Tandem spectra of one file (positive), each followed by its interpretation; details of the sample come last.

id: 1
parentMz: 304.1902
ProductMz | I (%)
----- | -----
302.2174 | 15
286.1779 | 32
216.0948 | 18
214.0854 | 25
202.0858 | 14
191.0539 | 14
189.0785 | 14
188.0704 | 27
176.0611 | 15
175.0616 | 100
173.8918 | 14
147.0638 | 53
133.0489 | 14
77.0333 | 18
The ion is C18H26NO3+. Much of the strong signal is not assigned to this ion. Eluted at 10.0 min.

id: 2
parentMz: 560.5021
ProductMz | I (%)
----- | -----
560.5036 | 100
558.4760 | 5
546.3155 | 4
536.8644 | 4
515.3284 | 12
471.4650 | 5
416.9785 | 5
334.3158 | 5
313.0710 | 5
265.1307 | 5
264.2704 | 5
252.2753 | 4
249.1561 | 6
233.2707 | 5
The ion is C34H67NNaO3+. This ion alone may not settle the call. Eluted at 12.5 min.

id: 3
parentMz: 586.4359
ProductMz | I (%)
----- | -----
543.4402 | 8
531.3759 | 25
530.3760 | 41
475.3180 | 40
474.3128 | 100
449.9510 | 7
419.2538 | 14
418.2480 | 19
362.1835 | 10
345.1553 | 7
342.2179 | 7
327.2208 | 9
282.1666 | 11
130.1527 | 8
Tentative composition C38H56N3O2+. (p = 0.69). Eluted at 11.7 min.
Peaks:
- 530.3760 = C34H48N3O2+
- 474.3128 = C30H40N3O2+
- 418.2480 = C26H32N3O2+
- 362.1835 = C22H24N3O2+
- 342.2179 = C20H28N3O2+

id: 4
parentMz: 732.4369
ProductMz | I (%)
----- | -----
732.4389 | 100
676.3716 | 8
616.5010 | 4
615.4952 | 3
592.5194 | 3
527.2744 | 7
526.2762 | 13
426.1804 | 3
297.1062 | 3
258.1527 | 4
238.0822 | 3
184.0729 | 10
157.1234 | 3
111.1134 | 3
Mass differences fit C4H8 to 676.3716. Low-mass fragments fit 157.1234 C9H17O2+. Eluted at 10.9 min.

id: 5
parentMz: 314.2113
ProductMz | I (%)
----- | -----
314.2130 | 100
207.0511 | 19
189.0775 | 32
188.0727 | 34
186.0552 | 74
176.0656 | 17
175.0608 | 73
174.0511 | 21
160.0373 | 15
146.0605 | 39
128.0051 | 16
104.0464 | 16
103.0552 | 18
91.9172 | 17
Ion C20H28NO2+, likely [M+H]+ of C20H27NO2; structure open. Much of the strong signal is not assigned to this ion. Eluted at 10.9 min.

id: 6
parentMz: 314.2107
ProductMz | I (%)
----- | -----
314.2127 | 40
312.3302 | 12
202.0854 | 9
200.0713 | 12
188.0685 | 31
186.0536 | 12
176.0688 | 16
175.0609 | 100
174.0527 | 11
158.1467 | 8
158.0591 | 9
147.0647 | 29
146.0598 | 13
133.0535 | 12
Ion C20H28NO2+, likely [M+H]+ of C20H27NO2; structure open. Much of the strong signal is not assigned to this ion. Eluted at 9.9 min.

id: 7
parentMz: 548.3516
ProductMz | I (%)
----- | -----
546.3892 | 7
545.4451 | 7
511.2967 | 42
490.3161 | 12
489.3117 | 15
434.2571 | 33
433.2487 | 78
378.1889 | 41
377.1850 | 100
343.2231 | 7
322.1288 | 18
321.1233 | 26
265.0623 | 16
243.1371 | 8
Unknown. Eluted at 9.9 min.

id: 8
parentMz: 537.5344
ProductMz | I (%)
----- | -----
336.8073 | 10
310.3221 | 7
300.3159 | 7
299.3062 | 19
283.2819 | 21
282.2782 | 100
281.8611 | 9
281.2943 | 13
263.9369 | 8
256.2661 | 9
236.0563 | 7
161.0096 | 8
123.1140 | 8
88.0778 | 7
Tentative composition C34H69N2O2+. (p = 0.60). Eluted at 11.0 min.
Ranked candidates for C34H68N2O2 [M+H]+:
- 20% N-[2-(hexadecanoylamino)ethyl]hexadecanamide, CCCCCCCCCCCCCCCC(=O)NCCNC(=O)CCCCCCCCCCCCCCC
- 4% 2-hexyl-N-[2-(2-hexyldecanoylamino)ethyl]decanamide, CCCCCCCCC(CCCCCC)C(=O)NCCNC(=O)C(CCCCCC)CCCCCCCC
- 76% none of these
Peaks:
- 299.3062 = C18H39N2O+
- 282.2782 = C18H36NO+
- 281.2943 = C18H37N2+

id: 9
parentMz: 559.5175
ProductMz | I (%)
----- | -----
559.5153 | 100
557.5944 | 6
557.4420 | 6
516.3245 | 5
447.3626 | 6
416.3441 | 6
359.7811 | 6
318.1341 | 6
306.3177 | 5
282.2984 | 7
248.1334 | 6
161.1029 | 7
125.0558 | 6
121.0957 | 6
The ion is C34H68N2NaO2+. This ion alone may not settle the call. Eluted at 10.5 min.

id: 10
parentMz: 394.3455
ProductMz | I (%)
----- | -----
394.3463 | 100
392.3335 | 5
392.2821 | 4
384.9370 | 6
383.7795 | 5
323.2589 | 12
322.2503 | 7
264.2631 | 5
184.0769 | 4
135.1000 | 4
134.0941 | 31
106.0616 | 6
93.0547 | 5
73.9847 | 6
Tentative composition C28H44N+. Eluted at 10.5 min.

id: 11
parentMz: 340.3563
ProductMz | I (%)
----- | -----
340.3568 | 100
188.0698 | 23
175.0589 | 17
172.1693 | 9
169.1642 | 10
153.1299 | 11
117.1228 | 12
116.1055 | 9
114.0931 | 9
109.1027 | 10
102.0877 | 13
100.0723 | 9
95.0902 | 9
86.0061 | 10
Tentative composition C22H46NO+. This scan alone may not settle the call. Eluted at 10.6 min.

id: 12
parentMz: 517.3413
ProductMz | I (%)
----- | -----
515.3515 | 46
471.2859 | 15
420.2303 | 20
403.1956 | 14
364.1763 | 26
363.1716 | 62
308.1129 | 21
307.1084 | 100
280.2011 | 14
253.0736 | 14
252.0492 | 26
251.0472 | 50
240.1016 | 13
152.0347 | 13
The ion is C31H50O4P+. This scan alone may not settle the call. Eluted at 10.3 min.

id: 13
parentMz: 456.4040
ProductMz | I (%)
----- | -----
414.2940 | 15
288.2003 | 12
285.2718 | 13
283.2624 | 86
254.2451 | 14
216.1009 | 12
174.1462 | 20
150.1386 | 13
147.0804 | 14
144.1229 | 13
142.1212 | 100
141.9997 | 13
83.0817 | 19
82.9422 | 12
Tentative composition C27H54NO4+. Eluted at 10.2 min.

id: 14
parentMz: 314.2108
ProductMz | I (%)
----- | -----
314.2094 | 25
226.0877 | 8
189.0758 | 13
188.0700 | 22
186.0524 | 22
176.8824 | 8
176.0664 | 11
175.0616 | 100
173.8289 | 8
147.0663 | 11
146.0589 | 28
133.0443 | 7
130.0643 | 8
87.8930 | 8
Ion C20H28NO2+, likely [M+H]+ of C20H27NO2; structure open. Likely class: Quinolines and derivatives. (p = 0.84). Eluted at 10.3 min.
Peaks:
- 314.2094 = C20H28NO2+ (precursor)
- 188.0700 = C11H10NO2+
- 146.0589 = C9H8NO+
- 130.0643 = C9H8N+

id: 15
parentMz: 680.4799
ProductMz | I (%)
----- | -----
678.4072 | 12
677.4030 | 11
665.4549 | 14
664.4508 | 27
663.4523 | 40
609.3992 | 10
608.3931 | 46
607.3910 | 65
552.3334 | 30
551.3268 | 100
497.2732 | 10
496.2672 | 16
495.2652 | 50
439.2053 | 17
Tentative composition C42H67NO4P+. Likely class: Organic phosphoric acids and derivatives. (p = 0.86). Eluted at 12.8 min.
Peaks:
- 664.4508 = C41H63NO4P+
- 663.4523 = C42H64O4P+
- 607.3910 = C38H56O4P+
- 551.3268 = C34H48O4P+
- 495.2652 = C30H40O4P+
- 439.2053 = C26H32O4P+

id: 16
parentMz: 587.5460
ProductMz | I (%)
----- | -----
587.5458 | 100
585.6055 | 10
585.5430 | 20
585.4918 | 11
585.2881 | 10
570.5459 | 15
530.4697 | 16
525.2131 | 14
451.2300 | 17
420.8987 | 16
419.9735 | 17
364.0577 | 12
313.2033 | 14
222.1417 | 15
The ion is C36H72N2NaO2+. This ion alone may not settle the call. Eluted at 10.7 min.

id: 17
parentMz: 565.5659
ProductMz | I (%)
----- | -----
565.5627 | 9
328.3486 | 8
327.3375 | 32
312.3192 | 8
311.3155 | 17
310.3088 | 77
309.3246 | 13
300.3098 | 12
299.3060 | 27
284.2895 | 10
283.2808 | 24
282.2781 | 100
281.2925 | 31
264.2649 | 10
Likely N-[2-(hexadecanoylamino)ethyl]octadecanamide, CCCCCCCCCCCCCCCCCC(=O)NCCNC(=O)CCCCCCCCCCCCCCC or a close isomer (C36H72N2O2, [M+H]+). Likely class: Fatty Acyls. This scan alone may not settle the call. (p = 0.74). Eluted at 10.7 min.
Ranked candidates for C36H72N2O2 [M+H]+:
- 74% N-[2-(hexadecanoylamino)ethyl]octadecanamide, CCCCCCCCCCCCCCCCCC(=O)NCCNC(=O)CCCCCCCCCCCCCCC
- 26% none of these
Peaks:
- 565.5627 = C36H73N2O2+ (precursor)
- 327.3375 = C20H43N2O+
- 310.3088 = C20H40NO+
- 309.3246 = C20H41N2+
- 299.3060 = C18H39N2O+
- 282.2781 = C18H36NO+

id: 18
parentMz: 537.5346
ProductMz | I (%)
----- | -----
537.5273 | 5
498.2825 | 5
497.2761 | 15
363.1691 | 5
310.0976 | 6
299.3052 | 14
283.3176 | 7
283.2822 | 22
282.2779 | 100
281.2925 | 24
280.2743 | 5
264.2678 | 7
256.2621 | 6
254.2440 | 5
Ion C34H69N2O2+, likely [M+H]+ of C34H68N2O2; structure open. (p = 0.77). Eluted at 10.3 min.
Ranked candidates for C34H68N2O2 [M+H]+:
- 32% N-[2-(hexadecanoylamino)ethyl]hexadecanamide, CCCCCCCCCCCCCCCC(=O)NCCNC(=O)CCCCCCCCCCCCCCC
- 4% 2-hexyl-N-[2-(2-hexyldecanoylamino)ethyl]decanamide, CCCCCCCCC(CCCCCC)C(=O)NCCNC(=O)C(CCCCCC)CCCCCCCC
- 64% none of these
Peaks:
- 299.3052 = C18H39N2O+
- 282.2779 = C18H36NO+
- 264.2678 = C18H34N+
- 256.2621 = C16H34NO+

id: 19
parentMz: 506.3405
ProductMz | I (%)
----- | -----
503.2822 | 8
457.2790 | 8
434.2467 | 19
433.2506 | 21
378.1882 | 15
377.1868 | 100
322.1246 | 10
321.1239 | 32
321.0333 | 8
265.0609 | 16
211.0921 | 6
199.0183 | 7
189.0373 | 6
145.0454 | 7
Tentative composition C29H49NO4P+. This ion alone may not settle the call. (p = 0.70). Eluted at 9.9 min.
Peaks:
- 434.2467 = C24H37NO4P+
- 433.2506 = C25H38O4P+
- 377.1868 = C21H30O4P+
- 321.1239 = C17H22O4P+
- 265.0609 = C13H14O4P+

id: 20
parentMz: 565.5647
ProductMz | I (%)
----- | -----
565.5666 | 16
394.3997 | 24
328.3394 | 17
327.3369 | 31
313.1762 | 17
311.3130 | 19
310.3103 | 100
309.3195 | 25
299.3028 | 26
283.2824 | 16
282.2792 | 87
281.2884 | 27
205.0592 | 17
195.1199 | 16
Tentative composition C36H73N2O2+. This scan alone may not settle the call. Much of the strong signal is not assigned to this ion. Eluted at 10.0 min.

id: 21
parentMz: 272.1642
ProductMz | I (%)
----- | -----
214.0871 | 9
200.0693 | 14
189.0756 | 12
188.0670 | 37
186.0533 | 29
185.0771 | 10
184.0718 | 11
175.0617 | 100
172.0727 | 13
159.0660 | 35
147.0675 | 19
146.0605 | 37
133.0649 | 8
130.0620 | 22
Ion C17H22NO2+, likely [M+H]+ of C17H21NO2; structure open. (p = 0.84). Eluted at 10.5 min.
Peaks:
- 214.0871 = C13H12NO2+
- 200.0693 = C12H10NO2+
- 146.0605 = C9H8NO+
- 133.0649 = C9H9O+

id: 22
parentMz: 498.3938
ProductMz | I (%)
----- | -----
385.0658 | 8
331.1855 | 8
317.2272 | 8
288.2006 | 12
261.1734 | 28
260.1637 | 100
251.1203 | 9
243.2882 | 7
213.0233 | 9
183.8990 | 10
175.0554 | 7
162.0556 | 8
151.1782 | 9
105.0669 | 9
Tentative composition C32H52NO3+. (p = 0.81). Eluted at 11.5 min.
Peaks:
- 260.1637 = C16H22NO2+
- 162.0556 = C9H8NO2+

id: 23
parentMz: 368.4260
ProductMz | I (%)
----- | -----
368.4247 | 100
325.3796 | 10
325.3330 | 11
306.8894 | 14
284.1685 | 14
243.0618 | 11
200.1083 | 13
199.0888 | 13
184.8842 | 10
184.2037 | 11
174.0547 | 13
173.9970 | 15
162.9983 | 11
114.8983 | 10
Tentative composition C25H54N+. This scan alone may not settle the call. Much of the strong signal is not assigned to this ion. Eluted at 12.7 min.

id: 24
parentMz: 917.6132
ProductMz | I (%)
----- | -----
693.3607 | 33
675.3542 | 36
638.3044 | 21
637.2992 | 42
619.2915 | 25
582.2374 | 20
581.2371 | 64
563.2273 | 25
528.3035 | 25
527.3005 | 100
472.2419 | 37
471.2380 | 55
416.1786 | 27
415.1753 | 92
[M+H]+ of C56H84O10; best candidate, uncertain: CC(C)(C)c1cc(CCC(=O)OCC(CO)(COC(=O)CCc2cc(C(C)(C)C)c(O)c(C(C)(C)C)c2)COC(=O)CCc2cc(C(C)(C)C)c(O)c(C(C)(C)C)c2)cc(C(C)(C)C)c1O. This scan alone may not settle the call. (p = 0.67). Eluted at 10.1 min.
Ranked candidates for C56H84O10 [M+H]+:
- 67% CC(C)(C)c1cc(CCC(=O)OCC(CO)(COC(=O)CCc2cc(C(C)(C)C)c(O)c(C(C)(C)C)c2)COC(=O)CCc2cc(C(C)(C)C)c(O)c(C(C)(C)C)c2)cc(C(C)(C)C)c1O
- 33% none of these
Peaks:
- 693.3607 = C40H53O10+
- 675.3542 = C40H51O9+
- 637.2992 = C36H45O10+
- 619.2915 = C36H43O9+
- 581.2371 = C32H37O10+
- 563.2273 = C32H35O9+
- 527.3005 = C31H43O7+
- 471.2380 = C27H35O7+
- 415.1753 = C23H27O7+

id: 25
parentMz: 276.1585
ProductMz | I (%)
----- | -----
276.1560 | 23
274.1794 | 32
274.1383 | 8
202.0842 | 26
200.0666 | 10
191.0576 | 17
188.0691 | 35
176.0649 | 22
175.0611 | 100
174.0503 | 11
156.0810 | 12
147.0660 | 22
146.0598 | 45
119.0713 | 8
Ion C16H22NO3+, likely [M+H]+ of C16H21NO3; structure open. Eluted at 11.0 min.

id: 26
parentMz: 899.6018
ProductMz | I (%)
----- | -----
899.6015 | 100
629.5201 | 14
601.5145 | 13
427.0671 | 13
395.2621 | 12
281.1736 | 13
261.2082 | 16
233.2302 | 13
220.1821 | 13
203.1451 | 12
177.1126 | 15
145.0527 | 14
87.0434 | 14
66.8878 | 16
Tentative composition C56H83O9+. This ion alone may not settle the call. Eluted at 10.1 min.

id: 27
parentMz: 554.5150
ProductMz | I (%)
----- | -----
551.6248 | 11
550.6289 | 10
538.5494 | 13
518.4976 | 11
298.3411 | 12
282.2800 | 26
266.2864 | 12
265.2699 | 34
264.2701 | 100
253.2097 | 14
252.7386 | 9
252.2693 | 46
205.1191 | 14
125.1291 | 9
Likely the lipid Cer 34:1;O3 (C34H67NO4, [M+H]+). (p = 0.75). Eluted at 11.8 min.
Peaks:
- 518.4976 = C34H64NO2+
- 282.2800 = C18H36NO+
- 266.2864 = C18H36N+
- 264.2701 = C18H34N+
- 252.2693 = C17H34N+

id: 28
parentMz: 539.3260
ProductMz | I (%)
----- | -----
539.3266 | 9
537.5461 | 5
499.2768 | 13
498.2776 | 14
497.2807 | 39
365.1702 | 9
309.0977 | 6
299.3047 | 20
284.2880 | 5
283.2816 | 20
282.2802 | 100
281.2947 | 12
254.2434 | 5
Tentative composition C31H49NaO4P+. This ion alone may not settle the call. Much of the strong signal is not assigned to this ion. Eluted at 10.3 min.

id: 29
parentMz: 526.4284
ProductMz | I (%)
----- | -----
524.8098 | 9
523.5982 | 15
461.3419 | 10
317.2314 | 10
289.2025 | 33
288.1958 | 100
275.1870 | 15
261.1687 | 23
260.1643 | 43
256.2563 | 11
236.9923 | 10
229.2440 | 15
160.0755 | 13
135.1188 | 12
Tentative composition C34H56NO3+. This scan alone may not settle the call. (p = 0.83). Eluted at 12.8 min.
Peaks:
- 288.1958 = C18H26NO2+
- 260.1643 = C16H22NO2+
- 160.0755 = C10H10NO+

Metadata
Organism listed for the study: Homo sapiens
MS platform: maXis
Preparation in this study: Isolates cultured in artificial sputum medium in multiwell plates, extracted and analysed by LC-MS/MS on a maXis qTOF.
Medium: artificial sputum medium
Material: culture
Data set: CF Strains ASM Media
